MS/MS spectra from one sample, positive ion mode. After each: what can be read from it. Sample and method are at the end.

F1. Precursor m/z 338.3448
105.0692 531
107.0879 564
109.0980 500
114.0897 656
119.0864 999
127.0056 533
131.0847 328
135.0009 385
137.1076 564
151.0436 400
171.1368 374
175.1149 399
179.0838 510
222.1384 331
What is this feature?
Fragments with one fitting formula: 137.1076 C8H13N2+, 119.0864 C9H11+. No confident formula. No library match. RT 34.1 min.

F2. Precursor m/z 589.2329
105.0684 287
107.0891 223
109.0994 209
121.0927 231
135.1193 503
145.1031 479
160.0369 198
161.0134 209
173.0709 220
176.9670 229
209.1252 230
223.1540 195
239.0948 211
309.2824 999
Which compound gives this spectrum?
No confident formula. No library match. RT 33.9 min.

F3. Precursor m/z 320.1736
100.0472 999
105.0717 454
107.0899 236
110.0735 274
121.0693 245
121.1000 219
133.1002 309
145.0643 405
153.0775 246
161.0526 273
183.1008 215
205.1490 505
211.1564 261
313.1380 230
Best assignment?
Fragments with one fitting formula: 153.0775 C6H9N4O+. No confident formula. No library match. RT 34.2 min.

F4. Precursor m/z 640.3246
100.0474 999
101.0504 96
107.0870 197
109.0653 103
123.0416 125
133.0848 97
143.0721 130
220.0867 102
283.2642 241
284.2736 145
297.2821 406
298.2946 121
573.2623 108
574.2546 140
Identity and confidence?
Fragments with one fitting formula: 109.0653 C7H9O+. No confident formula. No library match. RT 33.8 min.

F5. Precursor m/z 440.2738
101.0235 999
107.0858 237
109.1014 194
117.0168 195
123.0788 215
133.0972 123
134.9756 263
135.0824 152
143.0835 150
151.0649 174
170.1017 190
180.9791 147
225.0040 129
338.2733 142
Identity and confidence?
Fragments with one fitting formula: 133.0972 C5H13N2O2+, 109.1014 C8H13+, 107.0858 C8H11+, 101.0235 C4H5O3+. No confident formula. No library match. RT 33.9 min.

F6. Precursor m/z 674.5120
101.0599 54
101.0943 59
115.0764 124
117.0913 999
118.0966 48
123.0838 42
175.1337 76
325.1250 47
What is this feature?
Fragments with one fitting formula: 117.0913 C6H13O2+, 101.0599 C5H9O2+. No confident formula. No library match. RT 34.2 min.

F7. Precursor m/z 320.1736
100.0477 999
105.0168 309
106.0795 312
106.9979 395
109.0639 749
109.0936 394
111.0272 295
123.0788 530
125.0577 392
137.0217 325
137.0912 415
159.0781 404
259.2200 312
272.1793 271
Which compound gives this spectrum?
No confident formula. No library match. RT 34.3 min.

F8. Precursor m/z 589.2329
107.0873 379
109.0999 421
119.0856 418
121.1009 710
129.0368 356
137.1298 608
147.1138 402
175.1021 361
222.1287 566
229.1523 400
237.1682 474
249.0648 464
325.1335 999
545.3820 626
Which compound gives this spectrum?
Fragments with one fitting formula: 147.1138 C6H15N2O2+, 119.0856 C9H11+. No confident formula. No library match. RT 34.2 min.

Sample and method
Listed for the study as a whole: Human, Rat, Mouse, Monkey
Instrument: 6530 QTOF/MS
Time: 4 h
Material: liver microsomes
Dataset: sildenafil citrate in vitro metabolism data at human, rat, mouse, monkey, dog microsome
